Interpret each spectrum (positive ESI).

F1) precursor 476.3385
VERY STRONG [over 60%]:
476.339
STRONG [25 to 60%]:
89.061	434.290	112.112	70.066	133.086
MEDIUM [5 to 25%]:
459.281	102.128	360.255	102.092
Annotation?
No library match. Formula: undetermined. Fragments with one fitting formula: 112.112 C7H14N+, 102.128 C6H16N+, 89.061 C4H9O2+, 70.066 C4H8N+. Retention time: 1.7 min.

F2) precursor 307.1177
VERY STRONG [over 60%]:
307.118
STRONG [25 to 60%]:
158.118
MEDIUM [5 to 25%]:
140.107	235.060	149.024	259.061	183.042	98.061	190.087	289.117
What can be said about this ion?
Ion formula C16H19O6+; adduct and structure open. This scan alone may not settle the call. Retention time: 1.7 min.

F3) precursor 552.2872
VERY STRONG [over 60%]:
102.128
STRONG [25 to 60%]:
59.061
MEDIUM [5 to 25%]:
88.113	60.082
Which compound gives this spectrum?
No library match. Formula: undetermined. Fragments with one fitting formula: 102.128 C6H16N+, 88.113 C5H14N+, 60.082 C3H10N+, 59.061 C2H7N2+. Retention time: 1.9 min.

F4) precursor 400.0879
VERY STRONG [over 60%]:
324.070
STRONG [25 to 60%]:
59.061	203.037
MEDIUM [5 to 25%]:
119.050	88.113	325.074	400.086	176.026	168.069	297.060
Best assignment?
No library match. Formula: undetermined. Fragments with one fitting formula: 88.113 C5H14N+, 59.061 C2H7N2+. Retention time: 2.0 min.

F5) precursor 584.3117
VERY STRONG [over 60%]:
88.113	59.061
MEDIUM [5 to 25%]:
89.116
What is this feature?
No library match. Formula: undetermined. Fragments with one fitting formula: 88.113 C5H14N+, 59.061 C2H7N2+. Retention time: 2.2 min.

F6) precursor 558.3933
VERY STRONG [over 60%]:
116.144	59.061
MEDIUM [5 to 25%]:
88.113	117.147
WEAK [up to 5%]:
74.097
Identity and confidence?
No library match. Formula: undetermined. Fragments with one fitting formula: 116.144 C7H18N+, 88.113 C5H14N+, 59.061 C2H7N2+. Retention time: 3.0 min.

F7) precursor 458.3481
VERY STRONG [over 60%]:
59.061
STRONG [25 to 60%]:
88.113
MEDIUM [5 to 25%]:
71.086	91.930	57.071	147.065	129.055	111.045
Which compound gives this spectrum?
Ion formula C25H48NO6+; adduct and structure open. This scan alone may not settle the call. Much of the strong signal is not assigned to this ion. Retention time: 4.0 min.

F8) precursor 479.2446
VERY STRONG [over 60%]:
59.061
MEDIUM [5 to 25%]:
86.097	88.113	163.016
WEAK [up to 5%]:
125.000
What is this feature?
Best ion formula, uncertain: C23H41Cl2N2O4+. Another ion of the same compound would help confirm this. (p = 0.87). Retention time: 4.3 min.
Peak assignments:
- m/z 125.000 C3H6ClO3+
- m/z 88.113 C5H14N+
- m/z 86.097 C5H12N+
- m/z 59.061 C2H7N2+

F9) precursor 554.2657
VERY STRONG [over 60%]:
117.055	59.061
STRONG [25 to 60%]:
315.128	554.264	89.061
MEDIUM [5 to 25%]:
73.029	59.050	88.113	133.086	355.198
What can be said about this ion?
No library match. Formula: undetermined. Fragments with one fitting formula: 117.055 C5H9O3+, 89.061 C4H9O2+, 88.113 C5H14N+, 73.029 C3H5O2+, 59.061 C2H7N2+, 59.050 C3H7O+. Retention time: 4.5 min.

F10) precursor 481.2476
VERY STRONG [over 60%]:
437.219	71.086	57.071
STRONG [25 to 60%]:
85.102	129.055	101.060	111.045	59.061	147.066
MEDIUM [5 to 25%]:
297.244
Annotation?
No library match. Formula: undetermined. Fragments with one fitting formula: 85.102 C6H13+, 71.086 C5H11+, 59.061 C2H7N2+, 57.071 C4H9+. Retention time: 5.3 min.

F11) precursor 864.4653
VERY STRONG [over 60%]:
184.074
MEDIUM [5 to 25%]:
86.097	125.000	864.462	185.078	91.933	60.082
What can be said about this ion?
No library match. Formula: undetermined. Fragments with one fitting formula: 86.097 C5H12N+, 60.082 C3H10N+. Retention time: 10.5 min.

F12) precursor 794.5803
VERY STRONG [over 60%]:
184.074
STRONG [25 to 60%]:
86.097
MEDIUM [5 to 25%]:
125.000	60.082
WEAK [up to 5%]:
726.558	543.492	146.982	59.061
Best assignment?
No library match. Formula: undetermined. Fragments with one fitting formula: 86.097 C5H12N+, 60.082 C3H10N+. Retention time: 12.1 min.

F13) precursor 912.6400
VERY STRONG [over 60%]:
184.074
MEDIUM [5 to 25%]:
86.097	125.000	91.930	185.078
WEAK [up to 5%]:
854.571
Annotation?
Probably PC 46:9, C54H90NO8P, as [M+H]+. (p = 0.85). Retention time: 12.2 min.
Peak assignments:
- m/z 854.571 C50H81NO8P+ loss of C4H10
- m/z 184.074 C5H15NO4P+
- m/z 125.000 C2H6O4P+
- m/z 86.097 C5H12N+

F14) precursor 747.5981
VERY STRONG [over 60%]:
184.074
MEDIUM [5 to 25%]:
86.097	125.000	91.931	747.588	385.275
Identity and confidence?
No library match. Formula candidates: C41H84N2O7P+ (86% of fragment height). Fragments with one fitting formula: 86.097 C5H12N+. Retention time: 12.5 min.

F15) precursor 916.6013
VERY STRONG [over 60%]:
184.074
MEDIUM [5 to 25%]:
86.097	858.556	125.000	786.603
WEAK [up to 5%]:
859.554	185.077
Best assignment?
Best ion formula, uncertain: C52H87NO10P+. (p = 0.65). Retention time: 13.2 min.
Peak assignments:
- m/z 859.554 C49H80O10P+ loss of C3H7N
- m/z 184.074 C5H15NO4P+
- m/z 125.000 C2H6O4P+
- m/z 86.097 C5H12N+

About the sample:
Species: Homo sapiens
Instrument: Q-Exactive
Preparation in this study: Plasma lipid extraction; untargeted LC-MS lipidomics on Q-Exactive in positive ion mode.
Clinical group: early-stage lung cancer
Material: plasma
Method: positive mode LC-MS, Q-Exactive
Title: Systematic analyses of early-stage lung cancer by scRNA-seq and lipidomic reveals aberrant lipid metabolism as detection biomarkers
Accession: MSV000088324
